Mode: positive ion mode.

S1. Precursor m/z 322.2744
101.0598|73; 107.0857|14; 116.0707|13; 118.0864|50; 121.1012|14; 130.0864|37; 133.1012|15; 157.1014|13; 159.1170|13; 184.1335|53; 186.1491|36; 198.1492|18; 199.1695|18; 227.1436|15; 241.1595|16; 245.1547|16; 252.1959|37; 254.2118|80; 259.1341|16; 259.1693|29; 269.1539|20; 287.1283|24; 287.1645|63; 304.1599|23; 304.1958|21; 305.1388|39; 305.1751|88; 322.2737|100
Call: C20H36NO2+; most likely C20H35NO2 as [M+H]+. No structure assigned. Elutes at 7.8 min.
Peak formulas, by exact mass: 101.0598 = C5H9O2+; 107.0857 = C8H11+; 116.0707 = C5H10NO2+; 118.0864 = C5H12NO2+; 121.1012 = C9H13+; 130.0864 = C6H12NO2+; 133.1012 = C10H13+; 157.1014 = C12H13+; 159.1170 = C12H15+; 184.1335 = C10H18NO2+; 186.1491 = C10H20NO2+; 198.1492 = C11H20NO2+; 199.1695 = C12H23O2+; 252.1959 = C15H26NO2+ (C5H10 lost); 254.2118 = C15H28NO2+ (C5H8 lost); 322.2737 = C20H36NO2+ (precursor)

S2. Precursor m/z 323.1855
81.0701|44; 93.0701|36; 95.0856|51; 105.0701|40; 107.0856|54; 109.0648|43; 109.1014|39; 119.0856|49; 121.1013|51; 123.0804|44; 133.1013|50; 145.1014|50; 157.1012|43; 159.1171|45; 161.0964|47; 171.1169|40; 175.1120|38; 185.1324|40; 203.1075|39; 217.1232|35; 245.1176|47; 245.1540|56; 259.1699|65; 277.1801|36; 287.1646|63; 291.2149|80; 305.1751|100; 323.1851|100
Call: C18H27O5+; most likely C18H26O5 as [M+H]+. No structure assigned. Elutes at 7.8 min.
Peak formulas, by exact mass: 81.0701 = C6H9+; 93.0701 = C7H9+; 95.0856 = C7H11+; 105.0701 = C8H9+; 107.0856 = C8H11+; 109.0648 = C7H9O+; 109.1014 = C8H13+; 119.0856 = C9H11+; 121.1013 = C9H13+; 123.0804 = C8H11O+; 133.1013 = C10H13+; 145.1014 = C11H13+; 157.1012 = C12H13+; 159.1171 = C12H15+; 161.0964 = C11H13O+; 171.1169 = C13H15+; 175.1120 = C12H15O+; 185.1324 = C14H17+; 203.1075 = C13H15O2+; 217.1232 = C14H17O2+; 245.1176 = C15H17O3+ (C3H10O2 lost); 245.1540 = C16H21O2+ (C2H6O3 lost); 259.1699 = C17H23O2+ (CH2O2 + H2O lost); 277.1801 = C17H25O3+ (CH2O2 lost); 287.1646 = C18H23O3+ (2 H2O lost); 305.1751 = C18H25O4+ (H2O lost); 323.1851 = C18H27O5+ (precursor)

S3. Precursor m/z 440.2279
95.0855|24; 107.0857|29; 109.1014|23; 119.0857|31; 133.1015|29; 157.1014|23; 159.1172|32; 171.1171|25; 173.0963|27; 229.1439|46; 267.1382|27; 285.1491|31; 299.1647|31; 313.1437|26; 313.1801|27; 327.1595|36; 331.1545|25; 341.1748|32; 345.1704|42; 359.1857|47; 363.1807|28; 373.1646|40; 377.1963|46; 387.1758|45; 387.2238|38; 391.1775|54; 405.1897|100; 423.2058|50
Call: C22H34NO8+; most likely C22H30O8 as [M+NH4]+. No structure assigned. Elutes at 7.9 min.
Peak formulas, by exact mass: 95.0855 = C7H11+; 107.0857 = C8H11+; 109.1014 = C8H13+; 119.0857 = C9H11+; 133.1015 = C10H13+; 157.1014 = C12H13+; 159.1172 = C12H15+; 171.1171 = C13H15+; 173.0963 = C12H13O+; 229.1439 = C12H21O4+; 299.1647 = C19H23O3+; 313.1437 = C19H21O4+; 313.1801 = C20H25O3+; 327.1595 = C20H23O4+; 331.1545 = C19H23O5+; 341.1748 = C21H25O4+ (CH9NO4 lost); 345.1704 = C20H25O5+ (C2H9NO3 lost); 359.1857 = C21H27O5+ (CH7NO3 lost); 363.1807 = C20H27O6+ (C2H7NO2 lost); 373.1646 = C21H25O6+ (CH9NO2 lost); 377.1963 = C21H29O6+ (CH5NO2 lost)

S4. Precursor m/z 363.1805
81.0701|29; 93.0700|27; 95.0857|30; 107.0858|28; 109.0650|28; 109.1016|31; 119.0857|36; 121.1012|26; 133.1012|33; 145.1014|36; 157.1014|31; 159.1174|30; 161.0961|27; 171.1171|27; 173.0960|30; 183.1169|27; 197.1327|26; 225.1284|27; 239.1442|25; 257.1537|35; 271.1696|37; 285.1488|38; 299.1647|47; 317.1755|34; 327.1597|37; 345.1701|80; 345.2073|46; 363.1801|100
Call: C20H27O6+; most likely C20H26O6 as [M+H]+. No structure assigned. Elutes at 7.9 min.
Peak formulas, by exact mass: 81.0701 = C6H9+; 93.0700 = C7H9+; 95.0857 = C7H11+; 107.0858 = C8H11+; 109.0650 = C7H9O+; 109.1016 = C8H13+; 119.0857 = C9H11+; 121.1012 = C9H13+; 133.1012 = C10H13+; 145.1014 = C11H13+; 157.1014 = C12H13+; 159.1174 = C12H15+; 161.0961 = C11H13O+; 171.1171 = C13H15+; 173.0960 = C12H13O+; 183.1169 = C14H15+; 197.1327 = C15H17+; 225.1284 = C16H17O+; 239.1442 = C17H19O+; 257.1537 = C17H21O2+; 271.1696 = C18H23O2+ (C2H4O4 lost); 285.1488 = C18H21O3+ (C2H6O3 lost); 299.1647 = C19H23O3+ (CH2O2 + H2O lost); 317.1755 = C19H25O4+ (CH2O2 lost); 327.1597 = C20H23O4+ (2 H2O lost); 345.1701 = C20H25O5+ (H2O lost); 363.1801 = C20H27O6+ (precursor)

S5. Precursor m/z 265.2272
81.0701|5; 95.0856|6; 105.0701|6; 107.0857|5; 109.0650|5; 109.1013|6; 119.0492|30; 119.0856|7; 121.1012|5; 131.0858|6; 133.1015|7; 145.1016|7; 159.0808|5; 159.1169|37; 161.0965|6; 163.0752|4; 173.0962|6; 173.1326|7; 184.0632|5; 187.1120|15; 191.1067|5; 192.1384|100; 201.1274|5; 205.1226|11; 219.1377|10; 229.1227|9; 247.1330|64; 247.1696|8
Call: Fragments with one fitting formula: 133.1015 C10H13+, 121.1012 C9H13+, 119.0856 C9H11+, 109.1013 C8H13+, 105.0701 C8H9+, 95.0856 C7H11+. No formula scored well. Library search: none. Elutes at 7.9 min.

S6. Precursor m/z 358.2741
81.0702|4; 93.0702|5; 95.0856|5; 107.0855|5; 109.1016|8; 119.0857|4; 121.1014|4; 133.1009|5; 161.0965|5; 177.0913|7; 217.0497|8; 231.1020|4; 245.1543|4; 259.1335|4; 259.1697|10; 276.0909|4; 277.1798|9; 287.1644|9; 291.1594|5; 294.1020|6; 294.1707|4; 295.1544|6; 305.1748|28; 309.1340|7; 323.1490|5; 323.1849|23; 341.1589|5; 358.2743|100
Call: Fragments with one fitting formula: 133.1009 C10H13+, 121.1014 C9H13+, 119.0857 C9H11+, 109.1016 C8H13+, 107.0855 C8H11+, 95.0856 C7H11+, 93.0702 C7H9+, 81.0702 C6H9+. No formula scored well. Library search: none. Elutes at 7.9 min.

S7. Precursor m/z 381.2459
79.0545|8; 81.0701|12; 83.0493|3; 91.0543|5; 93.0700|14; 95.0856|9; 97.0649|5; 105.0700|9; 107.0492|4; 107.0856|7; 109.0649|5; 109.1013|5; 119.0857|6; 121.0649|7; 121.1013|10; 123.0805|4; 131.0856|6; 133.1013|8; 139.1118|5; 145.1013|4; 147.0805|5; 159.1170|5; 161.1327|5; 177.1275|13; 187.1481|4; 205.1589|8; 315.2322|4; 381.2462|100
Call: Ranked ion formulas (unconfirmed): C22H37O3S+ 0.56. Under C22H37O3S+: main product ions: 315.2322 C21H31O2+, 205.1589 C14H21O+, 187.1481 C14H19+, 177.1275 C12H17O+, 161.1327 C12H17+, 159.1170 C12H15+, 147.0805 C10H11O+, 145.1013 C11H13+, 139.1118 C9H15O+, 133.1013 C10H13+, 131.0856 C10H11+, 123.0805 C8H11O+, 121.1013 C9H13+, 121.0649 C8H9O+, 119.0857 C9H11+, 109.1013 C8H13+, 109.0649 C7H9O+, 107.0856 C8H11+, 107.0492 C7H7O+, 105.0700 C8H9+, 97.0649 C6H9O+, 95.0856 C7H11+, 93.0700 C7H9+, 91.0543 C7H7+, 83.0493 C5H7O+, 81.0701 C6H9+, 79.0545 C6H7+. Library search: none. Elutes at 8.0 min.

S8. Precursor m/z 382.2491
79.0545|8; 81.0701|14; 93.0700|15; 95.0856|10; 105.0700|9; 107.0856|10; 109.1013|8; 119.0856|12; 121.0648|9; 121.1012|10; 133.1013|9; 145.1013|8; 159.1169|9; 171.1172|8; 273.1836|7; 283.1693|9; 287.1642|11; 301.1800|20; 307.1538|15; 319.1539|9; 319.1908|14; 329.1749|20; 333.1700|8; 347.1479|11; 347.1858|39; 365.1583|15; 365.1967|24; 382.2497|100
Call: Fragments with one fitting formula: 171.1172 C13H15+, 159.1169 C12H15+, 145.1013 C11H13+, 133.1013 C10H13+, 121.1012 C9H13+, 121.0648 C8H9O+, 119.0856 C9H11+, 109.1013 C8H13+, 107.0856 C8H11+, 105.0700 C8H9+, 95.0856 C7H11+, 93.0700 C7H9+, 81.0701 C6H9+, 79.0545 C6H7+. No formula scored well. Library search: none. Elutes at 8.0 min.

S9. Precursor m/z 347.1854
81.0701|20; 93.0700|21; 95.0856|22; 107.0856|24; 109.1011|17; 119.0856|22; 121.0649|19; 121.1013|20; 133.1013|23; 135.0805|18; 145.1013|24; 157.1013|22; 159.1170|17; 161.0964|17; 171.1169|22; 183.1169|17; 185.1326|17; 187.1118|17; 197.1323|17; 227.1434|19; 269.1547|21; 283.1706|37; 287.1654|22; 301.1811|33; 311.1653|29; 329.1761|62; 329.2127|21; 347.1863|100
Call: Composition C20H27O5+; not identified further. Elutes at 8.0 min.
Peak formulas, by exact mass: 81.0701 = C6H9+; 93.0700 = C7H9+; 95.0856 = C7H11+; 107.0856 = C8H11+; 109.1011 = C8H13+; 119.0856 = C9H11+; 121.0649 = C8H9O+; 121.1013 = C9H13+; 133.1013 = C10H13+; 135.0805 = C9H11O+; 145.1013 = C11H13+; 157.1013 = C12H13+; 159.1170 = C12H15+; 161.0964 = C11H13O+; 171.1169 = C13H15+; 183.1169 = C14H15+; 185.1326 = C14H17+; 187.1118 = C13H15O+; 197.1323 = C15H17+; 227.1434 = C16H19O+; 269.1547 = C18H21O2+ (C2H6O3 lost); 287.1654 = C18H23O3+ (C2H4O2 lost); 311.1653 = C20H23O3+ (2 H2O lost); 347.1863 = C20H27O5+ (precursor)

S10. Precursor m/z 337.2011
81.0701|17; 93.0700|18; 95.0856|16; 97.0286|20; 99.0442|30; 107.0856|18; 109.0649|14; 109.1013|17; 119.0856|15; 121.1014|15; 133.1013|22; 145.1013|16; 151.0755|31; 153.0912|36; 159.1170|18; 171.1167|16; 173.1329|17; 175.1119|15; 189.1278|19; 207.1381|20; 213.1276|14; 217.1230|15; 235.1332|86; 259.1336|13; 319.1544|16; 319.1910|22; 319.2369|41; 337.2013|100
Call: Ion formula probably C19H29O5+. Elutes at 8.0 min.
Peak formulas, by exact mass: 81.0701 = C6H9+; 93.0700 = C7H9+; 95.0856 = C7H11+; 97.0286 = C5H5O2+; 99.0442 = C5H7O2+; 107.0856 = C8H11+; 109.0649 = C7H9O+; 109.1013 = C8H13+; 119.0856 = C9H11+; 121.1014 = C9H13+; 133.1013 = C10H13+; 145.1013 = C11H13+; 151.0755 = C9H11O2+; 153.0912 = C9H13O2+; 159.1170 = C12H15+; 171.1167 = C13H15+; 173.1329 = C13H17+; 175.1119 = C12H15O+; 189.1278 = C13H17O+; 207.1381 = C13H19O2+; 217.1230 = C14H17O2+; 235.1332 = C14H19O3+; 259.1336 = C16H19O3+ (C3H10O2 lost); 319.1910 = C19H27O4+ (H2O lost); 337.2013 = C19H29O5+ (precursor)

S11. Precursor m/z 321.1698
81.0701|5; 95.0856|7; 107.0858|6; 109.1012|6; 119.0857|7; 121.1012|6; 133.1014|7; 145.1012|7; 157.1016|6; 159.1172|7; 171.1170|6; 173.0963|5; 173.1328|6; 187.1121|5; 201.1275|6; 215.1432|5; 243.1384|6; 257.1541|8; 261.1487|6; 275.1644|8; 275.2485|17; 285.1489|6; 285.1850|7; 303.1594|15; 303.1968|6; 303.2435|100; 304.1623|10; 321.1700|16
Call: C18H25O5+; most likely C18H24O5 as [M+H]+. No structure assigned. Some main peaks are unassigned, so the spectrum may be mixed. Elutes at 8.0 min.

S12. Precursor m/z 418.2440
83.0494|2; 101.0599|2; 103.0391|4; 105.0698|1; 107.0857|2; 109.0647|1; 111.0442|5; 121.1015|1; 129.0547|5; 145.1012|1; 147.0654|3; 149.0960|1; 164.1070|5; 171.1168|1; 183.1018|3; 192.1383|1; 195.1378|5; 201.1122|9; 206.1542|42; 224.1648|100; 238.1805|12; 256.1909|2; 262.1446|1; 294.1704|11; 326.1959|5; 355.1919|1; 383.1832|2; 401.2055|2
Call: Ion formula probably C20H36NO8+. Elutes at 8.0 min.
Peak formulas, by exact mass: 103.0391 = C4H7O3+; 111.0442 = C6H7O2+; 129.0547 = C6H9O3+; 164.1070 = C10H14NO+; 195.1378 = C12H19O2+; 201.1122 = C10H17O4+; 206.1542 = C13H20NO+; 224.1648 = C13H22NO2+; 238.1805 = C14H24NO2+; 326.1959 = C17H28NO5+ (C3H8O3 lost)

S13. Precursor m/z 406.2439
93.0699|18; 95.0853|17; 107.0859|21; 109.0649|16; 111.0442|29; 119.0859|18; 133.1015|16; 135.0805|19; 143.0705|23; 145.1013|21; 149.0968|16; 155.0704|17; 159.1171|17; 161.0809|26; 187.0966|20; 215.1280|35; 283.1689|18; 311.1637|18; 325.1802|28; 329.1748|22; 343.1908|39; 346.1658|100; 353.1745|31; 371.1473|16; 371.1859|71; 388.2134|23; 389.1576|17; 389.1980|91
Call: Composition C19H36NO8+; not identified further. A better scan would help confirm this. Elutes at 8.1 min.

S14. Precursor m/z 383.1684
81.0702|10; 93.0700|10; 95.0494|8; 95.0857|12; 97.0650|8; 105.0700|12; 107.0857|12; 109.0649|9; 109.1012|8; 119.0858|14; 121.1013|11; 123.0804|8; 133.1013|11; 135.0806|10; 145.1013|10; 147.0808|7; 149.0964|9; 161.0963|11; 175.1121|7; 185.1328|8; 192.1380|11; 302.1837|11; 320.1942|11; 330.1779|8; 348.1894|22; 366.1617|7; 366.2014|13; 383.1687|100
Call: C17H28NaO8+; most likely C17H28O8 as [M+Na]+. No structure assigned. Likely class: Carboxylic acids and derivatives. Another ion of the same compound would help confirm this. Elutes at 8.1 min.
Peak formulas, by exact mass: 81.0702 = C6H9+; 93.0700 = C7H9+; 95.0494 = C6H7O+; 95.0857 = C7H11+; 97.0650 = C6H9O+; 105.0700 = C8H9+; 107.0857 = C8H11+; 109.0649 = C7H9O+; 109.1012 = C8H13+; 119.0858 = C9H11+; 121.1013 = C9H13+; 123.0804 = C8H11O+; 133.1013 = C10H13+; 135.0806 = C9H11O+; 145.1013 = C11H13+; 147.0808 = C10H11O+; 149.0964 = C10H13O+; 161.0963 = C11H13O+; 175.1121 = C12H15O+; 185.1328 = C14H17+; 383.1687 = C17H28NaO8+ (precursor)

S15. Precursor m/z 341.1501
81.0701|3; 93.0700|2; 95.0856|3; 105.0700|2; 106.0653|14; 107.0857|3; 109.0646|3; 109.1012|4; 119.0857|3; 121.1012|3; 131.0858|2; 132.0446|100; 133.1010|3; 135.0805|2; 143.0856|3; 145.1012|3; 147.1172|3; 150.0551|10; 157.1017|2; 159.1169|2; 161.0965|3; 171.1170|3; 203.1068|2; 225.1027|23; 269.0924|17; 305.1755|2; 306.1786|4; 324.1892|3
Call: Ion formula probably C19H21N2O4+. Elutes at 8.2 min.
Peak formulas, by exact mass: 106.0653 = C7H8N+; 109.1012 = C8H13+; 132.0446 = C8H6NO+; 150.0551 = C8H8NO2+; 225.1027 = C14H13N2O+; 269.0924 = C15H13N2O3+ (C4H8O lost)

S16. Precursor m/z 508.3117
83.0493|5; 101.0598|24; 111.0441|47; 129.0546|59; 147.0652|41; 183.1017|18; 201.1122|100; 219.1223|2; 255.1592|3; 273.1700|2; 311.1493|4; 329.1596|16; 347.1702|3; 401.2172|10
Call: Likely O=C(CCCCC(=O)OCCCCOC(=O)CCCCC(=O)OCCCCO)OCCCCO (C24H42O10, [M+NH4]+). Likely class: Carboxylic acids and derivatives. Elutes at 8.2 min.
Candidates for C24H42O10 [M+NH4]+, with the chance of each: O=C(CCCCC(=O)OCCCCOC(=O)CCCCC(=O)OCCCCO)OCCCCO 78%; something else 22%
Peak formulas, by exact mass: 83.0493 = C5H7O+; 101.0598 = C5H9O2+; 111.0441 = C6H7O2+; 129.0546 = C6H9O3+; 147.0652 = C6H11O4+; 183.1017 = C10H15O3+; 201.1122 = C10H17O4+ (piece *C(=O)CCCCC(=O)OCCCCO)

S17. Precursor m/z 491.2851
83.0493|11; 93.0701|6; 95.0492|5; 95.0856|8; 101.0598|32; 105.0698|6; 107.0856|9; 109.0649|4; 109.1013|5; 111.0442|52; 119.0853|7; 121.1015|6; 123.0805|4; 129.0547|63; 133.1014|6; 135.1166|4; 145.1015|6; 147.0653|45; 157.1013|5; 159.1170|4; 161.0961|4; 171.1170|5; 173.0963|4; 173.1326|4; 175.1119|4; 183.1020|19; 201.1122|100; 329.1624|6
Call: Tentatively O=C(CCCCC(=O)OCCCCOC(=O)CCCCC(=O)OCCCCO)OCCCCO (C24H42O10, [M+H]+). Elutes at 8.2 min.
Candidates for C24H42O10 [M+H]+, with the chance of each: O=C(CCCCC(=O)OCCCCOC(=O)CCCCC(=O)OCCCCO)OCCCCO 69%; something else 31%
Peak formulas, by exact mass: 83.0493 = C5H7O+; 93.0701 = C7H9+; 95.0492 = C6H7O+; 95.0856 = C7H11+; 101.0598 = C5H9O2+; 105.0698 = C8H9+; 107.0856 = C8H11+; 109.0649 = C7H9O+; 109.1013 = C8H13+; 111.0442 = C6H7O2+; 119.0853 = C9H11+; 121.1015 = C9H13+; 123.0805 = C8H11O+; 129.0547 = C6H9O3+; 133.1014 = C10H13+; 145.1015 = C11H13+; 147.0653 = C6H11O4+; 157.1013 = C12H13+; 159.1170 = C12H15+; 171.1170 = C13H15+; 173.1326 = C13H17+; 175.1119 = C12H15O+; 183.1020 = C10H15O3+; 201.1122 = C10H17O4+

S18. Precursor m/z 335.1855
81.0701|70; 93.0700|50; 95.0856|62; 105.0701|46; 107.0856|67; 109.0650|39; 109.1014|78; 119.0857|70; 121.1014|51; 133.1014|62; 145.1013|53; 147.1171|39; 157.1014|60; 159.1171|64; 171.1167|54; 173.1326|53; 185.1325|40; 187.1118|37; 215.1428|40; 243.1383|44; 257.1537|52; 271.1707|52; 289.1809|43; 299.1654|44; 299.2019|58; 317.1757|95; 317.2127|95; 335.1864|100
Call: Composition C19H27O5+; not identified further. Elutes at 8.3 min.
Peak formulas, by exact mass: 81.0701 = C6H9+; 93.0700 = C7H9+; 95.0856 = C7H11+; 105.0701 = C8H9+; 107.0856 = C8H11+; 109.0650 = C7H9O+; 109.1014 = C8H13+; 119.0857 = C9H11+; 121.1014 = C9H13+; 133.1014 = C10H13+; 145.1013 = C11H13+; 147.1171 = C11H15+; 157.1014 = C12H13+; 159.1171 = C12H15+; 171.1167 = C13H15+; 173.1326 = C13H17+; 185.1325 = C14H17+; 187.1118 = C13H15O+; 215.1428 = C15H19O+; 243.1383 = C16H19O2+ (C3H8O3 lost); 257.1537 = C17H21O2+ (C2H6O3 lost); 289.1809 = C18H25O3+ (CH2O2 lost); 299.1654 = C19H23O3+ (2 H2O lost); 317.1757 = C19H25O4+ (H2O lost); 335.1864 = C19H27O5+ (precursor)

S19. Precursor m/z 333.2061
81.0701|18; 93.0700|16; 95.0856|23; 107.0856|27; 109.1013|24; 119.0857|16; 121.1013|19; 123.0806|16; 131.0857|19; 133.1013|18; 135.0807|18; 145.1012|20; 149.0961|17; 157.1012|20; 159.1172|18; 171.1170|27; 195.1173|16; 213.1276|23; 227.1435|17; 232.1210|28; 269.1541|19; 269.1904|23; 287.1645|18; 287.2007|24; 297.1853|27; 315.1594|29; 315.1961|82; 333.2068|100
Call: C20H29O4+; most likely C20H28O4 as [M+H]+. No structure assigned. Elutes at 8.3 min.
Peak formulas, by exact mass: 81.0701 = C6H9+; 93.0700 = C7H9+; 95.0856 = C7H11+; 107.0856 = C8H11+; 109.1013 = C8H13+; 119.0857 = C9H11+; 121.1013 = C9H13+; 123.0806 = C8H11O+; 131.0857 = C10H11+; 133.1013 = C10H13+; 135.0807 = C9H11O+; 145.1012 = C11H13+; 149.0961 = C10H13O+; 157.1012 = C12H13+; 159.1172 = C12H15+; 171.1170 = C13H15+; 213.1276 = C15H17O+; 227.1435 = C16H19O+; 269.1541 = C18H21O2+ (C2H8O2 lost); 269.1904 = C19H25O+ (CH2O2 + H2O lost); 287.1645 = C18H23O3+ (C2H6O lost); 287.2007 = C19H27O2+ (CH2O2 lost); 297.1853 = C20H25O2+ (2 H2O lost); 315.1961 = C20H27O3+ (H2O lost); 333.2068 = C20H29O4+ (precursor)

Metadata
Source given for the study: environmental samples
MS platform: Q Exactive
Study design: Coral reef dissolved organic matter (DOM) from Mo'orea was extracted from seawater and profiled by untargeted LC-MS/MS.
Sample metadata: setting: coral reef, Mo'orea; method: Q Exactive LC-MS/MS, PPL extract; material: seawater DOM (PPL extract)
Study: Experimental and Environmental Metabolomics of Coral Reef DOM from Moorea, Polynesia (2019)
